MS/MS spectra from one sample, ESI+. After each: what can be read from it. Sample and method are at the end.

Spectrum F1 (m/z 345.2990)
95.082 | 105;
97.099 | 162;
99.119 | 123;
109.104 | 106;
113.130 | 179;
123.115 | 163;
127.146 | 294;
137.134 | 128;
141.164 | 118 = C10H21+;
155.178 | 150 = C11H23+;
225.256 | 442 = C16H33+;
235.241 | 242 = C17H31+;
240.236 | 108;
253.252 | 661 = C17H33O+ loss of C3H8O3;
254.259 | 168;
271.261 | 168 = C17H35O2+ loss of C3H6O2;
327.287 | 999 = C20H39O3+ loss of H2O;
328.290 | 343
Call: Probably MG 17:0, C20H40O4, as [M+H]+. Observed at 449 s.

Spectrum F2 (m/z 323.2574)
91.053 | 45 = C7H7+;
133.101 | 64 = C10H13+;
149.130 | 69;
157.103 | 40;
161.130 | 62;
171.112 | 61;
179.147 | 57;
189.123 | 45;
199.170 | 41 = C12H23O2+;
217.141 | 60;
243.234 | 65;
259.202 | 59;
277.216 | 999 = C18H29O2+ loss of C2H6O;
278.221 | 131;
279.225 | 53;
281.244 | 44;
321.240 | 243;
323.257 | 379 = C20H35O3+ (precursor)
Call: Likely formula C20H34O3 ([M+H]+, ion C20H35O3+). Observed at 440 s.

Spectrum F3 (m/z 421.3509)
89.059 | 119;
97.102 | 51;
133.085 | 450;
177.110 | 145;
178.116 | 43;
183.208 | 96;
195.117 | 57;
203.181 | 49;
221.141 | 95;
239.149 | 938 = C10H23O6+;
240.153 | 91;
271.263 | 167 = C17H35O2+;
315.291 | 95 = C19H39O3+;
333.297 | 46 = C19H41O4+ loss of C4H8O2;
339.284 | 533;
340.290 | 275;
419.193 | 43;
421.351 | 999 = C23H49O6+ (precursor)
Call: Likely formula C23H48O6 ([M+H]+, ion C23H49O6+). A better scan would help confirm this. Observed at 424 s.
Chance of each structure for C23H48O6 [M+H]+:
2-[2-[2-[2-(2-tridecoxyethoxy)ethoxy]ethoxy]ethoxy]ethanol, CCCCCCCCCCCCCOCCOCCOCCOCCOCCO (0.30)
CCCCCCCOCCOCCOCCOCCOCCOCCCCCC (0.08)
CCCCCCCCOCCOCCOCCOCCOCCOCCCCC (0.08)
CCC(CCCCCCOCCOCCOCCOCCOCCO)CC(C)C (0.04)
CCCCCCCC(CCCCC)OCCOCCOCCOCCOCCO (0.04)
something else (0.46)

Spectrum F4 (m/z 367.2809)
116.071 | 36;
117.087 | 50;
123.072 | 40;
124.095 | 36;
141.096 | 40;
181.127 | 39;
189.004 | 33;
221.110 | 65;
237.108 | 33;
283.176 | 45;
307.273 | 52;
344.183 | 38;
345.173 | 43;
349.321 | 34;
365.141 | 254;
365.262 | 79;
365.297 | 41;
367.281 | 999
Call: Composition C20H40NaO4+; not identified further. Another ion of the same compound would help confirm this. Observed at 451 s.

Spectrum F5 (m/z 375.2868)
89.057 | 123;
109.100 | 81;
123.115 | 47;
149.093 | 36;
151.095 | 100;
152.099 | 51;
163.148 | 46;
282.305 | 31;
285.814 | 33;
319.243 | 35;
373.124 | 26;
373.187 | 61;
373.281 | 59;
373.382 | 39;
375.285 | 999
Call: Ion formula probably C24H39O3+. A better scan would help confirm this. Observed at 482 s.

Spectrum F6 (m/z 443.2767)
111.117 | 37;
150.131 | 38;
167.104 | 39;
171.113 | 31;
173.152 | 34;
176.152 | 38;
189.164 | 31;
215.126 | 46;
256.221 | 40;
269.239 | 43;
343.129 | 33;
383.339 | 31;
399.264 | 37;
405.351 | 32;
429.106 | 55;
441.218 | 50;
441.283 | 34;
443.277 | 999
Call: Ion formula probably C25H40NaO5+. Another ion of the same compound would help confirm this. Observed at 494 s.

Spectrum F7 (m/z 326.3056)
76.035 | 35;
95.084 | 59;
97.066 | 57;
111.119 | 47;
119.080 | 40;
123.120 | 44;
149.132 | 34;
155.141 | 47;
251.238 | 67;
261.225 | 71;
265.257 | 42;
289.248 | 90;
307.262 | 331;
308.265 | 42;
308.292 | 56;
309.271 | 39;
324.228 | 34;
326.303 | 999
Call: Ion formula probably C20H40NO2+. Observed at 420 s.

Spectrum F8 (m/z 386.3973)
107.086 | 87 = C8H11+;
109.101 | 62 = C8H13+;
110.108 | 76;
121.099 | 102;
137.062 | 65;
139.107 | 75;
165.164 | 111 = C12H21+;
277.247 | 66;
293.277 | 106;
294.287 | 62;
327.310 | 57;
338.374 | 132;
339.340 | 132;
354.164 | 77;
367.308 | 68;
368.388 | 798 = C24H50NO+ loss of H2O;
369.301 | 73;
386.399 | 999 = C24H52NO2+ (precursor)
Call: Ion formula probably C24H52NO2+. Observed at 474 s.

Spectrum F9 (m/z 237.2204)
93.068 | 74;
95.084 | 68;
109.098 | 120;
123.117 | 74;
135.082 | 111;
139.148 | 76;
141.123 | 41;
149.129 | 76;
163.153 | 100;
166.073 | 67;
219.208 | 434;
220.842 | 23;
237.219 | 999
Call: Composition C16H29O+; not identified further. A better scan would help confirm this. Observed at 489 s.

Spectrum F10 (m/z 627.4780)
89.058 | 103;
127.149 | 114 = C9H19+;
169.197 | 111;
177.111 | 216;
189.117 | 150;
195.098 | 121 = C9H16NaO3+;
213.220 | 166 = C14H29O+;
243.252 | 118;
285.243 | 139 = C17H33O3+;
319.230 | 122;
325.233 | 999 = C17H34NaO4+;
326.233 | 202;
345.238 | 147;
427.209 | 142;
452.350 | 115;
459.280 | 143;
613.439 | 160;
624.439 | 99
Call: Composition C34H68NaO8+; not identified further. A better scan would help confirm this. Observed at 395 s.

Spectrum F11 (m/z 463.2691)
383.312 | 999 = C21H44NaO4+ loss of SO3;
384.316 | 238;
463.269 | 184 = C21H44NaO7S+ (precursor)
Call: Likely 2-[2-(2-pentadecoxyethoxy)ethoxy]ethyl hydrogen sulfate, CCCCCCCCCCCCCCCOCCOCCOCCOS(=O)(=O)O or a close isomer (C21H44O7S, [M+Na]+). Observed at 435 s.
Chance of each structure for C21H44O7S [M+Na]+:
2-[2-(2-pentadecoxyethoxy)ethoxy]ethyl hydrogen sulfate, CCCCCCCCCCCCCCCOCCOCCOCCOS(=O)(=O)O (0.71)
something else (0.29)

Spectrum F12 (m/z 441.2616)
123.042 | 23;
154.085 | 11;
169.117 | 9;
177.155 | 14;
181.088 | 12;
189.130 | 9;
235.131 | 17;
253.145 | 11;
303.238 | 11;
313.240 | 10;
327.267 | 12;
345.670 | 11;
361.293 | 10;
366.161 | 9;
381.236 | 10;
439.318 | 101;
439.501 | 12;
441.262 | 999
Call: Ion formula probably C27H37O5+. A better scan would help confirm this. Observed at 476 s.

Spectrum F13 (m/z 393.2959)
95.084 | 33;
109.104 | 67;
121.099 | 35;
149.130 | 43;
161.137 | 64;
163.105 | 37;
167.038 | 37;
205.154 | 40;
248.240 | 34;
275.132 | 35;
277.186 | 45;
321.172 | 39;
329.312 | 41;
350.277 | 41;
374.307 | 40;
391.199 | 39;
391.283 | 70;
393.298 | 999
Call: Ion formula probably C24H41O4+. A better scan would help confirm this. Observed at 473 s.

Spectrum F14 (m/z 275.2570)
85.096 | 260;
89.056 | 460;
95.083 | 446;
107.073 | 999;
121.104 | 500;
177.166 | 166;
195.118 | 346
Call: Ion formula probably C16H35O3+. Observed at 405 s.

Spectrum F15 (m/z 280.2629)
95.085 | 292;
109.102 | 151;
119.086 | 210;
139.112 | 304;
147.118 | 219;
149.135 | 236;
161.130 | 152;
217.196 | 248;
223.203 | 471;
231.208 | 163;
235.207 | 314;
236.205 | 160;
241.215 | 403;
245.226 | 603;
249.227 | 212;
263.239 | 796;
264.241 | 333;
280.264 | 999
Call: Composition C18H34NO+; not identified further. Observed at 410 s.

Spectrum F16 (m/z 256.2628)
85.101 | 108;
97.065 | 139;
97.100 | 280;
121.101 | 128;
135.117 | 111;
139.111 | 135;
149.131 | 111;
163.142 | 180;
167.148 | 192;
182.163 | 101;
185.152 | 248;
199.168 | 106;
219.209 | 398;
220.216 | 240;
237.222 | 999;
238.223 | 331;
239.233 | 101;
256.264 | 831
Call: Ion formula probably C16H34NO+. Some main peaks are unassigned, so the spectrum may be mixed. Observed at 428 s.

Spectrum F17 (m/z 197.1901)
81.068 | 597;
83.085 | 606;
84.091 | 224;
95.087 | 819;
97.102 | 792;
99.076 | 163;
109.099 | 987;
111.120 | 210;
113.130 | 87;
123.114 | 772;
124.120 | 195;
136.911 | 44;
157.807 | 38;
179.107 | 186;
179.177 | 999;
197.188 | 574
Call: Composition C13H25O+; not identified further. A better scan would help confirm this. Observed at 394 s.

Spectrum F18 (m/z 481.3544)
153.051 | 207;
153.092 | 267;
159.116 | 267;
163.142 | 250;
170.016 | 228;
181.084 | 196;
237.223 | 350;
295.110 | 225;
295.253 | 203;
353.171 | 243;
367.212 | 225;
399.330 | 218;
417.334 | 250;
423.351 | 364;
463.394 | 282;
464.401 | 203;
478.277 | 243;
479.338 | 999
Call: Small ions: 159.116 C12H15+, 153.092 C9H13O2+. No formula scored well. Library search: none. Observed at 471 s.

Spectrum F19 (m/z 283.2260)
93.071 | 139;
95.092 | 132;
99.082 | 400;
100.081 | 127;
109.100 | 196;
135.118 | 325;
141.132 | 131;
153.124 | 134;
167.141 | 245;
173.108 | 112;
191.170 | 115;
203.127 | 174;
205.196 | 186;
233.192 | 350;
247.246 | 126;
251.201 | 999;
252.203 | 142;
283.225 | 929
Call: Composition C17H31O3+; not identified further. Observed at 400 s.

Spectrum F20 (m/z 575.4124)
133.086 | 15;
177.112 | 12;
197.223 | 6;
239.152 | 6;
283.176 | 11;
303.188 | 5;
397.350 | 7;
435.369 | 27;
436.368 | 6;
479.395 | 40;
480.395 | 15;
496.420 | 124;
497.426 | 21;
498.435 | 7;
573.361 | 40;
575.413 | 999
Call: Composition C29H60NaO9+; not identified further. Another ion of the same compound would help confirm this. Observed at 420 s.

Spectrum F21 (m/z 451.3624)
89.059 | 404;
93.067 | 66;
111.114 | 110;
132.100 | 90;
133.084 | 282;
175.095 | 111 = C8H15O4+;
177.111 | 392;
213.218 | 96;
221.138 | 102;
239.151 | 103;
257.247 | 226 = C16H33O2+;
283.175 | 578 = C12H27O7+;
284.181 | 186;
301.267 | 68;
369.294 | 661;
370.298 | 303;
449.261 | 91;
451.364 | 999 = C24H51O7+ (precursor)
Call: Likely formula C24H50O7 ([M+H]+, ion C24H51O7+). Observed at 401 s.
Chance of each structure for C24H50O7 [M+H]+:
Hexaethylene glycol monododecyl ether, CCCCCCCCCCCCOCCOCCOCCOCCOCCOCCO (0.30)
something else (0.70)

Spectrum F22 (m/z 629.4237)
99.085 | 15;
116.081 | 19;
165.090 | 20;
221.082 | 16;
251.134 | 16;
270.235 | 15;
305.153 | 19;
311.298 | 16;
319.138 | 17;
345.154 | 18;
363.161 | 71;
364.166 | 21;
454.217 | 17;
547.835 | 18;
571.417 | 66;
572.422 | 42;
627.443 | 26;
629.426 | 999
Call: Ion formula probably C32H62NaO10+. Observed at 485 s.

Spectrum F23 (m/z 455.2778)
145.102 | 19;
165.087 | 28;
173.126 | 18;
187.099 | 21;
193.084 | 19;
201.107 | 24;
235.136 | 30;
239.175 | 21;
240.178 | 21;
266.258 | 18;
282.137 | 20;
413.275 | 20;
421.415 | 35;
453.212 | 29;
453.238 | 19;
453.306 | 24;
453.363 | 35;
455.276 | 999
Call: Small ions: 145.102 C11H13+. No formula scored well. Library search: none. Observed at 488 s.

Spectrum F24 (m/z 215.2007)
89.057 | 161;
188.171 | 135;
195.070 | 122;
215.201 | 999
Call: Composition C13H27O2+; not identified further. A better scan would help confirm this. Observed at 445 s.

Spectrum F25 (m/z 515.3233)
133.085 | 107 = C6H13O3+;
177.117 | 60;
223.207 | 40;
239.147 | 128;
241.213 | 41;
285.288 | 32;
395.310 | 31;
435.366 | 999 = C24H51O6+ loss of SO3;
436.373 | 266;
437.374 | 45;
513.350 | 47
Call: [M+H]+ of C24H50O9S; a weak lead is CCCCCCCCCCCCCCOCCOCCOCCOCCOCCOS(=O)(=O)O or something close to it. Observed at 416 s.
Chance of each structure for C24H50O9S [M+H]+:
CCCCCCCCCCCCCCOCCOCCOCCOCCOCCOS(=O)(=O)O (0.60)
something else (0.40)

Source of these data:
Source: Homo sapiens
Mass spectrometer: maXis
Preparation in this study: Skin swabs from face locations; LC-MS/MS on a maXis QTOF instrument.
This injection: material: facial skin swab; treatment: Colgate facial cleanser; time: day 1, 4 hours after first use
Project: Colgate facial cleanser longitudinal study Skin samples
